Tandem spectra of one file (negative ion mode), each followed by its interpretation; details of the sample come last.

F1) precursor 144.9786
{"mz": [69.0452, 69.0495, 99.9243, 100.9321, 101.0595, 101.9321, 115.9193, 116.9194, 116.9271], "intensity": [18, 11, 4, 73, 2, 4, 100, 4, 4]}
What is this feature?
Reads as inorganic or metal-containing ion. The spectrum may be mixed. Retention 2.9 min. Collision energy 21.5.

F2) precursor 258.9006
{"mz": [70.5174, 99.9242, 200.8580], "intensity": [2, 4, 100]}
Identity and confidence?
Reads as inorganic or metal-containing ion. This scan alone may not settle the call. Retention 3.0 min. Collision energy 21.5.

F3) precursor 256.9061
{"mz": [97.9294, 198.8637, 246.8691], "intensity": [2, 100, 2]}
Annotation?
Reads as inorganic or metal-containing ion. Retention 2.8 min. Collision energy 21.5.

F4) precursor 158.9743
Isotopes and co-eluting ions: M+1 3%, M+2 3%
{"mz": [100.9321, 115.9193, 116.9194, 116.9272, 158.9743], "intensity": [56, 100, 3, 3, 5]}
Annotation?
Reads as inorganic or metal-containing ion. Retention 2.9 min. Collision energy 21.5.

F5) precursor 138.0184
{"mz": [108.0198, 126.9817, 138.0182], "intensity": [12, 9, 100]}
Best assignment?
Reads as inorganic or metal-containing ion. This scan alone may not settle the call. Retention 2.9 min. Collision energy 21.5.

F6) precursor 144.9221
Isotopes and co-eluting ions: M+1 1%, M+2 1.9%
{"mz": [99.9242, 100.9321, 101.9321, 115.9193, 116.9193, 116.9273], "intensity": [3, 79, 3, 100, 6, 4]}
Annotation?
Reads as inorganic or metal-containing ion. Retention 2.8 min. Collision energy 21.5.

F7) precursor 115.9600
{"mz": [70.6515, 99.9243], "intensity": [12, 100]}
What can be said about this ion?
Reads as inorganic or metal-containing ion. This scan alone may not settle the call. The spectrum may be mixed. Retention 2.8 min. Collision energy 21.5.

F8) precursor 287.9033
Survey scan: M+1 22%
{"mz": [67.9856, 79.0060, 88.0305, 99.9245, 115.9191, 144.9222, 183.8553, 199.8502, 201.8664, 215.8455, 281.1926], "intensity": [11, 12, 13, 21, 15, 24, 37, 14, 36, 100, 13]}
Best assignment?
Reads as inorganic or metal-containing ion. Retention 2.9 min. Collision energy 21.5.

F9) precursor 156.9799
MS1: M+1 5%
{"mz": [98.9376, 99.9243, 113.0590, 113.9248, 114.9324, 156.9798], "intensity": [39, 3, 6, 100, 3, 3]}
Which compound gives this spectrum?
Reads as inorganic or metal-containing ion. Retention 2.9 min. Collision energy 21.5.

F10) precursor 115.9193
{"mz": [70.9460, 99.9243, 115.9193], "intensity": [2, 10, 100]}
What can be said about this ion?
Reads as inorganic or metal-containing ion. This scan alone may not settle the call. Retention 2.9 min. Collision energy 21.5.

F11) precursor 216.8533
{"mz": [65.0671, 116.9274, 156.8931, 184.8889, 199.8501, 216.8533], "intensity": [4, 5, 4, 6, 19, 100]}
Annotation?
Reads as inorganic or metal-containing ion. Retention 2.9 min. Collision energy 21.5.

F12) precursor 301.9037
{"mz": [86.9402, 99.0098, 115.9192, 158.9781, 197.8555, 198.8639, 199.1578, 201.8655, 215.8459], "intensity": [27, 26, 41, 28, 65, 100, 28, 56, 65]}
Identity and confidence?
Reads as inorganic or metal-containing ion. Retention 2.8 min. Collision energy 21.5.

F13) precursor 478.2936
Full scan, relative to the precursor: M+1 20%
{"mz": [59.0636, 83.9812, 109.9483, 226.1002, 281.2485, 305.2384, 391.2968, 394.4396, 478.2916], "intensity": [7, 6, 6, 6, 100, 6, 6, 6, 60], "assignment": ["", "", "", "", "C18H33O2- (loss of C5H12NO5P)", "", "C21H44O4P- (loss of C2HNO3)", "", "C23H45NO7P- (precursor)"]}
Identity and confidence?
Likely the lipid LPE 18:1 (C23H46NO7P, [M-H]-). Retention 2.9 min. Collision energy 21.5.

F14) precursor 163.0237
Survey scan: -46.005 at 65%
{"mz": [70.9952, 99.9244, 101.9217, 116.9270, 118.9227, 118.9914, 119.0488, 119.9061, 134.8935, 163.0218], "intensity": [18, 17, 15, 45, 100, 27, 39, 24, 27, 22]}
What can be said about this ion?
Reads as inorganic or metal-containing ion. Retention 2.9 min. Collision energy 21.5.

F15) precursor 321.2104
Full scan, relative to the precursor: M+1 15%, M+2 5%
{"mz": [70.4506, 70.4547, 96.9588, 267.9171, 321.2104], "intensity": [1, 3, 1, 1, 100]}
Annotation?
Ion formula probably C16H33O4S-. This scan alone may not settle the call. Retention 2.9 min. Collision energy 21.5.

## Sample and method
Source: Solanum lycopersicum
MS platform: Thermo Q Exactive Plus Orbitrap
Study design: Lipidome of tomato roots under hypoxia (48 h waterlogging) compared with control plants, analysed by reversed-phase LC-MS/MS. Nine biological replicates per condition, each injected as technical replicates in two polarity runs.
Method: C30 reversed phase, negative mode
Material: roots
Extract: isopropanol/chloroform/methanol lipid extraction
Strain: Moneymaker
Treatment: hypoxia (48 h waterlogging)
Project: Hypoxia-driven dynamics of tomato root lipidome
